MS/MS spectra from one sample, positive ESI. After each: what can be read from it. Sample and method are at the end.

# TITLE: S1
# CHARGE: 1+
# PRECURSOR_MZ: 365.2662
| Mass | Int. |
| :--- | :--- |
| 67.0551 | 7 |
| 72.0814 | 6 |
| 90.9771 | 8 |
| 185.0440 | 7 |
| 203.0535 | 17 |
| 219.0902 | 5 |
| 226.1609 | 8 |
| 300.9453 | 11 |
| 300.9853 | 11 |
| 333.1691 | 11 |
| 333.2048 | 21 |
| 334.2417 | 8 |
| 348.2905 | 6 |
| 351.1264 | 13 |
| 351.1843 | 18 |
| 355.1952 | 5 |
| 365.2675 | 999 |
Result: By mass alone: 72.0814 C4H10N+, 67.0551 C5H7+. No confident formula. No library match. Observed at 432 s. Collision energy 40.

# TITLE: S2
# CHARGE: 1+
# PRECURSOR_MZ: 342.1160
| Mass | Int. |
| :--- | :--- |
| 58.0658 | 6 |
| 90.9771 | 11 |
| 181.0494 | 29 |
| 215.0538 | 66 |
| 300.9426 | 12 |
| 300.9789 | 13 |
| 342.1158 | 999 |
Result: Ion formula probably C13H21NNaO8+. Confidence 0.51. Observed at 433 s. Collision energy 40.
Annotated peaks: 342.1158 C13H21NNaO8+ (precursor); 215.0538 C7H12NaO6+; 181.0494 C9H9O4+; 58.0658 C3H8N+

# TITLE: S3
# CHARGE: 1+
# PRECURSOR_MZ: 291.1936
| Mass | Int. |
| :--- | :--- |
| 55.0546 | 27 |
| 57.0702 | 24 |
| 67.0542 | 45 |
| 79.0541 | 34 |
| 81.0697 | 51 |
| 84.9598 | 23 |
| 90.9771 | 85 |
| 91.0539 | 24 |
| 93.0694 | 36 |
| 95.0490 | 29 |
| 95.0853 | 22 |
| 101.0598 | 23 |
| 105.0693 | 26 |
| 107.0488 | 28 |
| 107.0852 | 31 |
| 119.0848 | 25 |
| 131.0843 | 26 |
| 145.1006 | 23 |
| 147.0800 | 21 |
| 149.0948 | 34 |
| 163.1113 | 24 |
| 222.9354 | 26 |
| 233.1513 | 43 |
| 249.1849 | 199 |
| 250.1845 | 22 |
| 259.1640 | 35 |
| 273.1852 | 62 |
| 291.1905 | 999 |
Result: Mass differences fit C2H2O to 249.1849. By mass alone: 107.0852 C8H11+, 101.0598 C5H9O2+, 95.0853 C7H11+, 91.0539 C7H7+, 81.0697 C6H9+, 79.0541 C6H7+, 67.0542 C5H7+, 57.0702 C4H9+, 55.0546 C4H7+. No confident formula. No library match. Observed at 432 s. Collision energy 40.

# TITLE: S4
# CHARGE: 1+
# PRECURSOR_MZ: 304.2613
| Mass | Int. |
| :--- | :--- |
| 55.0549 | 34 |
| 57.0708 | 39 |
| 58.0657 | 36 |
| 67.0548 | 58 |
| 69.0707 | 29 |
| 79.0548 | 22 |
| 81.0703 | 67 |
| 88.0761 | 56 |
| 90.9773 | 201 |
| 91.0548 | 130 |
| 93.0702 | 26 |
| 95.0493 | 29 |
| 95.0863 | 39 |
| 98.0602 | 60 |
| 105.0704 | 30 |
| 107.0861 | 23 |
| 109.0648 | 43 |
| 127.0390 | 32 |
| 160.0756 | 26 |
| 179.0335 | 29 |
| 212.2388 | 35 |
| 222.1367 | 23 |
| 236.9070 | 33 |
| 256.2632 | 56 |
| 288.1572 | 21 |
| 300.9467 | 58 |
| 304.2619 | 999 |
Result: The ion is C18H35NNaO+. Likely class: Fatty Acyls. This ion alone may not settle the call. Confidence 0.96. Observed at 433 s. Collision energy 40.
Annotated peaks: 304.2619 C18H35NNaO+ (precursor); 256.2632 C16H34NO+ (C2HNa lost); 212.2388 C14H30N+ (C4H5NaO lost); 109.0648 C7H9O+; 107.0861 C8H11+; 105.0704 C8H9+; 98.0602 C5H8NO+; 95.0863 C7H11+; 95.0493 C6H7O+; 93.0702 C7H9+; 91.0548 C7H7+; 88.0761 C4H10NO+; 81.0703 C6H9+; 79.0548 C6H7+; 69.0707 C5H9+; 67.0548 C5H7+; 58.0657 C3H8N+; 57.0708 C4H9+; 55.0549 C4H7+

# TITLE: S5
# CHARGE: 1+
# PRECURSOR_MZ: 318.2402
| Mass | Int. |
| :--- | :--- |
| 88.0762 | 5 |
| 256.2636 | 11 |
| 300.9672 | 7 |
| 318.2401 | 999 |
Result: Ion formula probably C18H33NNaO2+. This ion alone may not settle the call. Observed at 432 s. Collision energy 40.

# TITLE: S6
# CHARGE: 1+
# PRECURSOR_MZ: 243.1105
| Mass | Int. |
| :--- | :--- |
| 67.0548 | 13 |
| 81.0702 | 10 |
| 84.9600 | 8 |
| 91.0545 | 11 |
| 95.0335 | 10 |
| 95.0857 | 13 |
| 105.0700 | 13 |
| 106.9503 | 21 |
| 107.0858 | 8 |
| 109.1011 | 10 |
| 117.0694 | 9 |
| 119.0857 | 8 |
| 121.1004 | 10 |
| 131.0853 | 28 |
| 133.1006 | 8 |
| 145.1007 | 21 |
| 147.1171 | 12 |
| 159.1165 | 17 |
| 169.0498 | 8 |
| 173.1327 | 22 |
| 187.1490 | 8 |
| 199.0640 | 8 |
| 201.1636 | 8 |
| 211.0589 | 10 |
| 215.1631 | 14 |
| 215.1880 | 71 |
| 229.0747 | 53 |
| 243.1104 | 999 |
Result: By mass alone: 147.1171 C11H15+, 131.0853 C10H11+, 119.0857 C9H11+, 109.1011 C8H13+, 107.0858 C8H11+, 105.0700 C8H9+, 95.0857 C7H11+, 91.0545 C7H7+, 81.0702 C6H9+, 67.0548 C5H7+. Often a marker: 91.0545 (benzyl or tropylium); isomers are possible. No confident formula. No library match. Observed at 432 s. Collision energy 40.

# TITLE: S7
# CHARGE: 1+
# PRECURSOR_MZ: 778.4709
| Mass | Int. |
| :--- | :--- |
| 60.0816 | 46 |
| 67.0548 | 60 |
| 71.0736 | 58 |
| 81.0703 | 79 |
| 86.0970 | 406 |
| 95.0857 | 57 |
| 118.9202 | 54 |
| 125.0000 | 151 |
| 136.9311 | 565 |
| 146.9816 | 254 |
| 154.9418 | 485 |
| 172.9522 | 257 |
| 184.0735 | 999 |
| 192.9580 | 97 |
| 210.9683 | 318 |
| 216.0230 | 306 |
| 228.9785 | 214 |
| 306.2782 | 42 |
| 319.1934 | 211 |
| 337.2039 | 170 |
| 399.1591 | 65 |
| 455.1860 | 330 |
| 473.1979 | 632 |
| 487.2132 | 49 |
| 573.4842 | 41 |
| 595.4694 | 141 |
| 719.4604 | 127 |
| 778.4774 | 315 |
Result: By mass alone: 95.0857 C7H11+, 86.0970 C5H12N+, 81.0703 C6H9+, 67.0548 C5H7+. No confident formula. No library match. Observed at 433 s. Collision energy 40.

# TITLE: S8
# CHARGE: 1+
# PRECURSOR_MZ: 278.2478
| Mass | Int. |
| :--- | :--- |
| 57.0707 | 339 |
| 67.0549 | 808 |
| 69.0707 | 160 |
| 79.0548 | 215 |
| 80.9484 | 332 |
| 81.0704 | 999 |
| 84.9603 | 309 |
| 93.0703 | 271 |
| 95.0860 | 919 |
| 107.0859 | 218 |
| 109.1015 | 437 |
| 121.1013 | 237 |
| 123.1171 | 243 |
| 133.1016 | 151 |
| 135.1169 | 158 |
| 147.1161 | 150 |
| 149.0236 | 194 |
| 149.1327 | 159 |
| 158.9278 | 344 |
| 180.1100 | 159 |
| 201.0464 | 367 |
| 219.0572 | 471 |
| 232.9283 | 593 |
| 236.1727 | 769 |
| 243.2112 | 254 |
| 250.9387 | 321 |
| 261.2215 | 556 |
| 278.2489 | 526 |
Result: Ion formula probably C18H32NO+. Confidence 0.78. The spectrum may be mixed. Observed at 432 s. Collision energy 40.
Annotated peaks: 278.2489 C18H32NO+ (precursor); 261.2215 C18H29O+ (NH3 lost); 243.2112 C18H27+ (H2O + NH3 lost); 149.1327 C11H17+; 135.1169 C10H15+; 133.1016 C10H13+; 123.1171 C9H15+; 121.1013 C9H13+; 109.1015 C8H13+; 107.0859 C8H11+; 95.0860 C7H11+; 93.0703 C7H9+; 81.0704 C6H9+; 79.0548 C6H7+; 69.0707 C5H9+; 67.0549 C5H7+; 57.0707 C4H9+

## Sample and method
Sample origin: Triticum aestivum
Instrument: Thermo Q Exactive HF-X Orbitrap
Strain: Zhengmai 7698
Material: grain
Method: positive polarity, C18
Extract: 80% methanol
Sample metadata: sample source: wheat grains; cultivar: ZM7698
Project: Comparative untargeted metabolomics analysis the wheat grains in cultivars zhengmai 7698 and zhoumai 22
